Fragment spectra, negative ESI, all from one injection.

{"id": 1, "selectedIonMz": 723.5023, "charge": "1-", "collisionEnergy": 60, "peak_list": {"58.030": 2, "112.077": [10, "C6H10NO-"], "129.103": [10, "C6H13N2O-"], "130.087": [10, "C6H12NO2-"], "207.150": 2, "224.177": [5, "C12H22N3O-"], "225.161": [17, "C12H21N2O2-"], "338.245": 3, "659.487": [4, "C36H63N6O5- (loss of CH2O2 + H2O)"], "677.498": [100, "C36H65N6O6- (loss of CH2O2)"]}}
Result: Ion formula probably C37H67N6O8-. Estimated probability 0.73. tR 386 s.

{"id": 2, "selectedIonMz": 791.4895, "charge": "1-", "collisionEnergy": 60, "peak_list": {"68.996": [100, "CH2NaO2-"], "112.986": [66, "C2H2NaO4-"], "677.498": 3}}
Result: Ion formula probably C38H68N6NaO10-. This ion alone may not settle the call. Estimated probability 0.71. tR 386 s.

{"id": 3, "selectedIonMz": 497.2238, "collisionEnergy": 60, "peak_list": {"59.014": [100, "C2H3O2-"], "71.014": [36, "C3H3O2-"], "73.030": [15, "C3H5O2-"], "85.029": [11, "C4H5O2-"], "89.024": [17, "C3H5O3-"], "101.024": [25, "C4H5O3-"], "113.025": [11, "C5H5O3-"], "119.035": [8, "C4H7O4-"], "121.051": [13, "C4H9O4-"], "125.024": [11, "C6H5O3-"], "161.046": [7, "C6H9O5-"], "187.062": [9, "C8H11O5-"], "265.094": [27, "C10H17O8-"], "283.104": [31, "C10H19O9-"]}}
Result: C21H37O13-; most likely C20H36O11 as [M+HCOO]-. No structure assigned. Estimated probability 0.81. tR 386 s.

{"id": 4, "selectedIonMz": 164.9568, "collisionEnergy": 60, "peak_list": {"78.959": [100, "O3P- (loss of CH3NaO3)"], "96.970": [49, "H2O4P- (loss of CHNaO2)"]}}
Result: [M+Na-2H]- of CH5O6P; a weak lead is dihydroxymethyl dihydrogen phosphate, O=P(O)(O)OC(O)O or something close to it. This ion alone may not settle the call. Estimated probability 0.50. tR 390 s.

{"id": 5, "selectedIonMz": 489.2678, "collisionEnergy": 60, "peak_list": {"68.996": [100, "CH2NaO2-"], "112.986": [39, "C2H2NaO4-"], "145.030": 2, "182.038": 3, "183.045": [5, "C12H7O2-"], "227.035": 20, "255.030": 15, "284.033": 15, "285.042": 3, "299.992": 3}}
Result: Ion formula probably C22H42NaO10-. This ion alone may not settle the call. Estimated probability 0.66. The spectrum may be mixed. tR 392 s.

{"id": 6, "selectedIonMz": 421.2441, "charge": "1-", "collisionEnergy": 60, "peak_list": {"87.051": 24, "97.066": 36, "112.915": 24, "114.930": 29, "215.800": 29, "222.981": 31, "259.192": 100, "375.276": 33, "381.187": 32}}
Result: Ion formula probably C20H37O9-. This scan alone may not settle the call. Some main peaks are unassigned, so the spectrum may be mixed. tR 394 s.

{"id": 7, "selectedIonMz": 419.2285, "collisionEnergy": 60, "peak_list": {"59.014": [100, "C2H3O2-"], "61.029": [31, "C2H5O2-"], "71.014": [94, "C3H3O2-"], "78.973": 35, "101.024": [33, "C4H5O3-"], "102.101": 32, "168.181": 33, "201.876": 33, "222.146": 31, "314.185": 41, "392.006": 38}}
Result: Ion formula probably C20H35O9-. Estimated probability 0.81. tR 395 s.

{"id": 8, "selectedIonMz": 487.2157, "collisionEnergy": 60, "peak_list": {"59.014": 2, "68.996": [100, "CH2NaO2-"], "108.022": [30, "C6H4O2-•"], "109.030": [10, "C6H5O2-"], "112.986": [42, "C2H2NaO4-"], "115.040": 2, "117.035": [4, "C8H5O-"], "145.030": [6, "C9H5O2-"], "152.012": [12, "C7H4O4-•"], "153.020": 4, "167.035": 3, "179.072": 2, "315.073": 3, "357.081": [4, "C13H18NaO10- (loss of C8H18O)"]}}
Result: Ion formula probably C21H36NaO11-. This ion alone may not settle the call. Estimated probability 0.57. The spectrum may be mixed. tR 395 s.

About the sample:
MS platform: Thermo Q Exactive Orbitrap
Preparation in this study: Freeze-dried leaf powder extracted with cold 80% ethanol, sonicated, dried and reconstituted in 50% methanol; UHPLC BEH C18 with water/methanol 0.1% formic acid gradient, Q Exactive Orbitrap, positive and negative modes.
Method: negative mode
Run type: pooled QC
This injection: material: Plant; chromatography: Reversed phase; ACQUITY UPLC BEH C18 (100 x 2.1mm,1.7um)
Data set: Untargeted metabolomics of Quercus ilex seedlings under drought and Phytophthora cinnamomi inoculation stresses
